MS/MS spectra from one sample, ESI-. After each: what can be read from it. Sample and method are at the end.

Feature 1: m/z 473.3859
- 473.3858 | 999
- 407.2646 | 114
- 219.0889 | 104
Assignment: Best ion formula, uncertain: C27H53O6-. This ion alone may not settle the call. Retention time: 551 s.

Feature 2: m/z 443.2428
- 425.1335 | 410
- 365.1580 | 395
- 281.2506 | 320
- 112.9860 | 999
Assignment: The ion is C26H35O6-. This scan alone may not settle the call. Much of the strong signal is not assigned to this ion. Retention time: 552 s.

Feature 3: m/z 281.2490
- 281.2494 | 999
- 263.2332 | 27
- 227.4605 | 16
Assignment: The ion is C18H33O2-. This scan alone may not settle the call. Retention time: 553 s.

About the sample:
Instrument: Bruker timsTOF
Study design: Seasonal survey of the red alga Asparagopsis taxiformis at Mediterranean sites, linking metabolite profiles to season and seawater temperature. Extracts of gametophytes were separated into crude and vacuum liquid chromatography fractions and profiled by LC-MS/MS.
Run details: run type: blank
Title: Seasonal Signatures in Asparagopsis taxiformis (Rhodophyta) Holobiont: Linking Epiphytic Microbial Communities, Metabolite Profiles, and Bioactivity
